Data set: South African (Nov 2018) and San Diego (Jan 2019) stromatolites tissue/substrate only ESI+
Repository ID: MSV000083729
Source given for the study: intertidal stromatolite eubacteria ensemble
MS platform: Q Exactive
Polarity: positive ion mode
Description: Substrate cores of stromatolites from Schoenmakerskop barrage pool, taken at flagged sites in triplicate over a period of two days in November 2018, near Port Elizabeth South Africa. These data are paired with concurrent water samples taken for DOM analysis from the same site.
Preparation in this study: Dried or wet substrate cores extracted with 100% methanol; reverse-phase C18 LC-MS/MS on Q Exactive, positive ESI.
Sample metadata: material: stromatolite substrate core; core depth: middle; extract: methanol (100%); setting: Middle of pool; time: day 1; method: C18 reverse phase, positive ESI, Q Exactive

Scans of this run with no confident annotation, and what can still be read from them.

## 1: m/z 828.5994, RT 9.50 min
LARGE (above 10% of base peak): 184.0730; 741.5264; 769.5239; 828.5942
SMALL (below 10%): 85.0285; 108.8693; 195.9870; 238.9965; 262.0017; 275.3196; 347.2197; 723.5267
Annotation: Mass differences fit C3H9N to 769.5239. Fragments with one fitting formula: 85.0285 C4H5O2+. No confident formula. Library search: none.

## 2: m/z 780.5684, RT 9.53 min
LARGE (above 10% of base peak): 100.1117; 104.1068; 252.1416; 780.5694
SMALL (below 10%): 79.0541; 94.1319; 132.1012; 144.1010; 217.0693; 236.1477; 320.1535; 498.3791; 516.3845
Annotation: Fragments with one fitting formula: 104.1068 C5H14NO+, 100.1117 C6H14N+, 79.0541 C6H7+. Possible markers: 104.1068 (choline). No confident formula. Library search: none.

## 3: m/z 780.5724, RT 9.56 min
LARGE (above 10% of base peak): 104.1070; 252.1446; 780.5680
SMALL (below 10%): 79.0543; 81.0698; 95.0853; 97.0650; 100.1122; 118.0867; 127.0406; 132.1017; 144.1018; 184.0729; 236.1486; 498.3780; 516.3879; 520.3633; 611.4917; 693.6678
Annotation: Fragments with one fitting formula: 144.1018 C7H14NO2+, 132.1017 C6H14NO2+, 118.0867 C5H12NO2+, 104.1070 C5H14NO+, 100.1122 C6H14N+, 97.0650 C6H9O+, 95.0853 C7H11+, 81.0698 C6H9+, 79.0543 C6H7+. Possible markers: 104.1070 (choline). No confident formula. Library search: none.

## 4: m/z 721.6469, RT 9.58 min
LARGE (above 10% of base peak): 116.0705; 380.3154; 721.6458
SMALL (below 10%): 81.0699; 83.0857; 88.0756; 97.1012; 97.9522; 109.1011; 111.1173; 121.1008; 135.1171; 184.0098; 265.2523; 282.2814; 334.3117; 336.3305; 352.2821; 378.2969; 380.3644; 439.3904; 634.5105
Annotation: Fragments with one fitting formula: 116.0705 C5H10NO2+, 97.1012 C7H13+, 83.0857 C6H11+, 81.0699 C6H9+. Tentative formulas, best first: C44H85N2O5+ 0.09. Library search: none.

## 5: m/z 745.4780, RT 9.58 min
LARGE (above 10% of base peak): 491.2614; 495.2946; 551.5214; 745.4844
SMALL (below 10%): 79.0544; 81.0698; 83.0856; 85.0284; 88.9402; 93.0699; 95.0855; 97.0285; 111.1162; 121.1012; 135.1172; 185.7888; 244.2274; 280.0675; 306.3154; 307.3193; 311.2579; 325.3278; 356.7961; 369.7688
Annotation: Fragments with one fitting formula: 135.1172 C10H15+, 121.1012 C9H13+, 111.1162 C8H15+, 97.0285 C5H5O2+, 95.0855 C7H11+, 93.0699 C7H9+, 85.0284 C4H5O2+, 83.0856 C6H11+, 81.0698 C6H9+, 79.0544 C6H7+. No confident formula. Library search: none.

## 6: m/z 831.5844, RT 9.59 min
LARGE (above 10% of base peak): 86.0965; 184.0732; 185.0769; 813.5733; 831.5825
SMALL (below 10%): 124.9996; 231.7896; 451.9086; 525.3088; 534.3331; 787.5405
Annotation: Mass differences fit H2O to 813.5733. Fragments with one fitting formula: 86.0965 C5H12N+. No confident formula. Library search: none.

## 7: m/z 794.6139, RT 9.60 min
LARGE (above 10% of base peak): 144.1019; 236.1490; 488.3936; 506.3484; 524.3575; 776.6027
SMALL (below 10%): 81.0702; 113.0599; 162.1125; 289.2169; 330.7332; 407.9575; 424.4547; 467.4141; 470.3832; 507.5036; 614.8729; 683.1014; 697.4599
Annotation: Mass differences fit H2O to 776.6027. Fragments with one fitting formula: 144.1019 C7H14NO2+. No confident formula. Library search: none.

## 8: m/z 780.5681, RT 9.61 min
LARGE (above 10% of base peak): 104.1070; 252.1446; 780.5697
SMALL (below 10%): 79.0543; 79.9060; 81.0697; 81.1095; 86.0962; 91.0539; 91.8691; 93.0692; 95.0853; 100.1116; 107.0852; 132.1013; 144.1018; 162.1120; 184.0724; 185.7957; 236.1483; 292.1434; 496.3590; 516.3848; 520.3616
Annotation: Fragments with one fitting formula: 144.1018 C7H14NO2+, 107.0852 C8H11+, 104.1070 C5H14NO+, 100.1116 C6H14N+, 95.0853 C7H11+, 93.0692 C7H9+, 91.0539 C7H7+, 86.0962 C5H12N+, 81.0697 C6H9+, 79.0543 C6H7+. Possible markers: 104.1070 (choline), 91.0539 (benzyl or tropylium). No confident formula. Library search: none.

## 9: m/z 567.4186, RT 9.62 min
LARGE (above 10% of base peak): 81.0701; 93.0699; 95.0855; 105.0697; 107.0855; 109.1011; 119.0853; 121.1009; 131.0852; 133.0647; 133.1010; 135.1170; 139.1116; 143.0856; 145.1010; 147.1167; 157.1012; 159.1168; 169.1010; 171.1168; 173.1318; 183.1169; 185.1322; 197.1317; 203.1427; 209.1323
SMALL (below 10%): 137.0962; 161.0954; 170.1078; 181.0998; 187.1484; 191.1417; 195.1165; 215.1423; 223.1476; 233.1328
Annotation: [M+H]+ of C40H54O2; a weak lead is 4'-hydroxyechinenone, CC(C=CC=C(C)C=CC1=C(C)C(=O)CCC1(C)C)=CC=CC=C(C)C=CC=C(C)C=CC1=C(C)C(O)CCC1(C)C or something close to it. Likely class: Prenol lipids.
Candidates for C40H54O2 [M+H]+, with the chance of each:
  3'-Hydroxyechinenone, CC(C=CC=C(C)C=CC1=C(C)CC(O)CC1(C)C)=CC=CC=C(C)C=CC=C(C)C=CC1=C(C)C(=O)CCC1(C)C (17%)
  4'-hydroxyechinenone, CC(C=CC=C(C)C=CC1=C(C)C(=O)CCC1(C)C)=CC=CC=C(C)C=CC=C(C)C=CC1=C(C)C(O)CCC1(C)C (10%)
  CC(C=CC=C(C)C=CC1=C(C)C(=O)CCC1(C)C)=CC=CC=C(C)C=CC=C(C)C=CC1=C(C)CCC(O)C1(C)C (4%)
  none of these (69%)
Peak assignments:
  m/z 233.1328 C18H17+
  m/z 223.1476 C17H19+
  m/z 215.1423 C15H19O+
  m/z 209.1323 C16H17+
  m/z 203.1427 C14H19O+
  m/z 197.1317 C15H17+
  m/z 195.1165 C15H15+
  m/z 187.1484 C14H19+
  m/z 185.1322 C14H17+
  m/z 183.1169 C14H15+
  m/z 173.1318 C13H17+
  m/z 171.1168 C13H15+
  m/z 169.1010 C13H13+
  m/z 161.0954 C11H13O+
  m/z 159.1168 C12H15+
  m/z 157.1012 C12H13+
  m/z 147.1167 C11H15+
  m/z 145.1010 C11H13+
  m/z 143.0856 C11H11+
  m/z 139.1116 C9H15O+
  m/z 137.0962 C9H13O+
  m/z 135.1170 C10H15+
  m/z 133.1010 C10H13+
  m/z 133.0647 C9H9O+
  m/z 131.0852 C10H11+
  m/z 121.1009 C9H13+
  m/z 119.0853 C9H11+
  m/z 109.1011 C8H13+
  m/z 107.0855 C8H11+
  m/z 105.0697 C8H9+
  m/z 95.0855 C7H11+
  m/z 93.0699 C7H9+
  m/z 81.0701 C6H9+

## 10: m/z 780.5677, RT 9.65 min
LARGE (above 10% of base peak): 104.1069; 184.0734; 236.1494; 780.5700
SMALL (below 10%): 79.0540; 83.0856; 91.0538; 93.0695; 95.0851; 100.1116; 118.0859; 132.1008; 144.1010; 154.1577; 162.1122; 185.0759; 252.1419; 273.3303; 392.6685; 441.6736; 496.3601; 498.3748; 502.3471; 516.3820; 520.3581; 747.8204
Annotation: Fragments with one fitting formula: 162.1122 C7H16NO3+, 118.0859 C5H12NO2+, 104.1069 C5H14NO+, 100.1116 C6H14N+, 95.0851 C7H11+, 93.0695 C7H9+, 91.0538 C7H7+, 83.0856 C6H11+, 79.0540 C6H7+. Possible markers: 104.1069 (choline), 91.0538 (benzyl or tropylium). No confident formula. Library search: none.

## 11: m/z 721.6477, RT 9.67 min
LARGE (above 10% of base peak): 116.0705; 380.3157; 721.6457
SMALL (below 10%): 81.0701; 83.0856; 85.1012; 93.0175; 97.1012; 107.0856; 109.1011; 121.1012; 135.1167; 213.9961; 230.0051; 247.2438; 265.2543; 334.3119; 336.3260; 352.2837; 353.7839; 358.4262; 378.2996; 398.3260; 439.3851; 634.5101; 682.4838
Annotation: Fragments with one fitting formula: 135.1167 C10H15+, 121.1012 C9H13+, 116.0705 C5H10NO2+, 97.1012 C7H13+, 83.0856 C6H11+, 81.0701 C6H9+. No confident formula. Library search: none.

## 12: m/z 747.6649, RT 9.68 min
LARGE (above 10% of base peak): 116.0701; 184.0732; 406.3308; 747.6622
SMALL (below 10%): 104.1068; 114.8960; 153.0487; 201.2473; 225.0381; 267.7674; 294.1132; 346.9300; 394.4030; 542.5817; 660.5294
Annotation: Fragments with one fitting formula: 116.0701 C5H10NO2+, 104.1068 C5H14NO+. No confident formula. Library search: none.

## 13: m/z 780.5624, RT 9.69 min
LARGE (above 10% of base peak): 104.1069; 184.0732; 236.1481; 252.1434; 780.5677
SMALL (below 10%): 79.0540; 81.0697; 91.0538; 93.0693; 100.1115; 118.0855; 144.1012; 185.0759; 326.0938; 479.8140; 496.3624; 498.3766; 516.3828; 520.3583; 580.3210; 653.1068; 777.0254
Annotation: Fragments with one fitting formula: 118.0855 C5H12NO2+, 104.1069 C5H14NO+, 100.1115 C6H14N+, 93.0693 C7H9+, 91.0538 C7H7+, 81.0697 C6H9+, 79.0540 C6H7+. Possible markers: 104.1069 (choline), 91.0538 (benzyl or tropylium). No confident formula. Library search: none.

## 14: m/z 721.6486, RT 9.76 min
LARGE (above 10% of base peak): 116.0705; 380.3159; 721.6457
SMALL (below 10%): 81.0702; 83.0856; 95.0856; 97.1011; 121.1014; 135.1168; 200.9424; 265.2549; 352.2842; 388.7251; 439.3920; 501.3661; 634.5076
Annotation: Fragments with one fitting formula: 135.1168 C10H15+, 121.1014 C9H13+, 116.0705 C5H10NO2+, 97.1011 C7H13+, 95.0856 C7H11+, 83.0856 C6H11+. No confident formula. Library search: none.

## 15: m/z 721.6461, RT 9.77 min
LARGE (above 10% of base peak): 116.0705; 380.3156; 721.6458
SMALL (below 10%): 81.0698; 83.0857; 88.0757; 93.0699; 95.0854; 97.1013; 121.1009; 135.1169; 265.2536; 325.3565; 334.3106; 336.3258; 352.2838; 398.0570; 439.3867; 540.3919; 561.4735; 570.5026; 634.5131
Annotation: Fragments with one fitting formula: 135.1169 C10H15+, 116.0705 C5H10NO2+, 97.1013 C7H13+, 95.0854 C7H11+, 83.0857 C6H11+. Tentative formulas, best first: C44H85N2O5+ 0.28. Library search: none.
